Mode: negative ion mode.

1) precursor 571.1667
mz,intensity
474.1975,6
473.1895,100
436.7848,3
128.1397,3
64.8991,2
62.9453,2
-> Losses from the precursor: H3PO4 to 473.1895. Ranked ion formulas (unconfirmed): C29H33O8P2- (score 0.13, explains 66%). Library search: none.

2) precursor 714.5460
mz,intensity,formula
473.9440,4,
281.2491,100,C18H33O2-
165.1424,4,
120.8838,3,
108.1456,3,
99.9450,3,
-> Tentative composition C40H77NO7P-.

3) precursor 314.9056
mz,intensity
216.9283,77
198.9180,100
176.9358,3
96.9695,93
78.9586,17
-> Reads as inorganic or metal-containing ion.

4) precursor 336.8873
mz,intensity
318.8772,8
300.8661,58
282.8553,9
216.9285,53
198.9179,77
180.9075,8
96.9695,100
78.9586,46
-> Reads as inorganic or metal-containing ion.

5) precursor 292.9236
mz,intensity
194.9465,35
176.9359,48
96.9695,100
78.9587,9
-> Reads as inorganic or metal-containing ion.

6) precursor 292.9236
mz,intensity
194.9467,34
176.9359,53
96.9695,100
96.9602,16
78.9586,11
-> Reads as inorganic or metal-containing ion.

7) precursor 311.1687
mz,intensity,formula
311.1687,100,C17H27O3S- precursor
273.7427,1,
183.0124,3,C8H7O3S- loss of C9H20
146.8181,1,
-> Tentative composition C17H27O3S-.
Chance of each structure for C17H28O3S [M-H]-: 0.12 C11-LAS, CCCCCCC(CCCC)c1ccc(S(=O)(=O)O)cc1; 0.04 4-undecan-3-ylbenzenesulfonic acid, CCCCCCCCC(CC)c1ccc(S(=O)(=O)O)cc1; 0.84 other

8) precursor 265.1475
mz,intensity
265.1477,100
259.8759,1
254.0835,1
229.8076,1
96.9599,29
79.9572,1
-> Ranked ion formulas (unconfirmed): C12H25O4S- (score 0.21, explains 68%). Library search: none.

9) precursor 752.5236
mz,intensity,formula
749.5128,10,
670.3488,10,
303.2337,100,C20H31O2-
302.0819,9,
269.2475,37,C17H33O2-
158.9274,8,
69.0918,9,
65.9272,7,
-> Ion C42H75NO8P-, likely [M-H]- of C42H76NO8P; structure open. Class: Glycerophospholipids.

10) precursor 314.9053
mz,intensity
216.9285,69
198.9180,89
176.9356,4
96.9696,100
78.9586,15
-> Reads as inorganic or metal-containing ion.

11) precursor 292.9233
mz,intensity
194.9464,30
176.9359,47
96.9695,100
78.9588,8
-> Reads as inorganic or metal-containing ion.

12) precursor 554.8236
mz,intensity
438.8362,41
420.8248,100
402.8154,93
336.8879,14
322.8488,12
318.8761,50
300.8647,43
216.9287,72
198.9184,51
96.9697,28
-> Reads as inorganic or metal-containing ion.

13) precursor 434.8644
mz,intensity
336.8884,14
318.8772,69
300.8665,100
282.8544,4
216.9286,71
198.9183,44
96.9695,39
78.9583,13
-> Reads as inorganic or metal-containing ion.

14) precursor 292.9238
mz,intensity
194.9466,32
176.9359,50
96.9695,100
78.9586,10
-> Reads as inorganic or metal-containing ion.

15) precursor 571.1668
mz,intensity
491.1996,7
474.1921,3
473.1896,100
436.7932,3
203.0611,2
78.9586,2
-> Losses from the precursor: H3PO4 to 473.1896. Ranked ion formulas (unconfirmed): C19H32N4O14P- (score 0.10, explains 86%). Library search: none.

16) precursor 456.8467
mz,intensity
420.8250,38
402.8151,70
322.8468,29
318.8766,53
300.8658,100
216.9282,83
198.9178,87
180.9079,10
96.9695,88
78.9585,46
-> Reads as inorganic or metal-containing ion.

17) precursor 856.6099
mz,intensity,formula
797.5945,48,C45H84NO8P-•
553.0856,7,
516.8829,7,
308.2682,43,
307.2646,67,C20H35O2-
282.2533,60,
281.2484,100,C18H33O2-
279.2326,31,C18H31O2-
253.2180,7,C16H29O2-
96.9694,29,H2O4P-
-> Probably PC 38:3, C46H86NO8P, as [M+HCOO]-.

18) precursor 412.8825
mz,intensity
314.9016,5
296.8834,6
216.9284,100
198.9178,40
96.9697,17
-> Reads as inorganic or metal-containing ion.

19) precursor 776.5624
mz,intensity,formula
589.5071,10,
547.9732,8,
462.3026,10,
331.2639,100,C22H35O2-
315.0097,7,
214.1344,7,
76.8744,6,
55.9980,5,
-> Probably PE O-40:6, C45H80NO7P, as [M-H]-.

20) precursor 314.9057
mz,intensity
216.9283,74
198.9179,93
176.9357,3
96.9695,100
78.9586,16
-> Reads as inorganic or metal-containing ion.

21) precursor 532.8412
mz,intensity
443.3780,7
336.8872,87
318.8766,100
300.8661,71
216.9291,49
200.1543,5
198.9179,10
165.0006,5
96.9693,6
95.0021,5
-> Reads as inorganic or metal-containing ion.

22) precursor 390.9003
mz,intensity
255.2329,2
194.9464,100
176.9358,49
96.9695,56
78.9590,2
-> Reads as inorganic or metal-containing ion.

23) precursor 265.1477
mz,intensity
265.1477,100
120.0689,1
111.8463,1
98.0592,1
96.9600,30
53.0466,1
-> Ranked ion formulas (unconfirmed): C12H25O4S- (score 0.15, explains 60%). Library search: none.

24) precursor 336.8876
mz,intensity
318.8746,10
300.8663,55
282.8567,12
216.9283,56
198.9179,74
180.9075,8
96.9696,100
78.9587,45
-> Reads as inorganic or metal-containing ion.

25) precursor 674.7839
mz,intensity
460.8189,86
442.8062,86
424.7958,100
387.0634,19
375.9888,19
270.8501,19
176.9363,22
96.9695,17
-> Reads as inorganic or metal-containing ion.

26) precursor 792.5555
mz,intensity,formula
549.0449,8,
517.4324,8,
479.9834,9,
471.0404,8,
331.2640,100,C22H35O2-
305.2489,9,C20H33O2-
281.2484,68,C18H33O2-
279.2347,13,
269.2489,33,C17H33O2-
255.2336,9,C16H31O2-
-> Tentative composition C43H80NNaO8P-. Another ion of the same compound would help confirm this.

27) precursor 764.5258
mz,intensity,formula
666.5162,15,
377.2095,18,C18H34O6P-
329.2496,24,C22H33O2-
301.2178,18,C20H29O2-
288.2916,43,C17H38NO2-
283.2635,16,C18H35O2-
253.2176,18,C16H29O2-
241.2173,100,C15H29O2-
152.9949,17,C3H6O5P-
78.9585,22,O3P-
-> Tentative composition C43H75NO8P-. This spectrum alone may not be enough to confirm it.

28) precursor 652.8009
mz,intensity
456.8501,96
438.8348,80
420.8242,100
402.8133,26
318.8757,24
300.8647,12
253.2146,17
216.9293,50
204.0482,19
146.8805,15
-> Reads as inorganic or metal-containing ion.

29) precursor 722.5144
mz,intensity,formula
722.5087,12,C41H73NO7P- precursor
547.3931,10,C33H56O4P- loss of C8H17NO3
431.3685,10,
305.2490,35,C20H33O2-
303.2319,17,C20H31O2-
277.2172,100,C18H29O2-
171.8094,8,
99.9536,10,
-> Ion C41H73NO7P-, likely [M-H]- of C41H74NO7P; structure open. Class: Glycerophospholipids.

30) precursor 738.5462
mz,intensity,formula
738.5463,9,C42H77NO7P- precursor
521.8551,5,
468.3875,5,
464.3138,16,C23H47NO6P-
450.3040,6,
305.2489,93,C20H33O2-
291.2332,100,C19H31O2-
196.0361,4,
63.0041,4,
51.9297,3,
-> Ion C42H77NO7P-, likely [M-H]- of C42H78NO7P; structure open. Class: Glycerophospholipids.

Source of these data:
Organism: Homo sapiens
MS platform: Thermo Q Exactive Orbitrap
Study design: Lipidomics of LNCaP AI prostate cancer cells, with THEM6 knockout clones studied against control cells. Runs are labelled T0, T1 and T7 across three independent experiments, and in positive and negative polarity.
Material: LNCaP AI cells
Extract: butanol-methanol (1:1)
Strain: LNCaP AI
Method: negative polarity, reversed-phase C18
Sample: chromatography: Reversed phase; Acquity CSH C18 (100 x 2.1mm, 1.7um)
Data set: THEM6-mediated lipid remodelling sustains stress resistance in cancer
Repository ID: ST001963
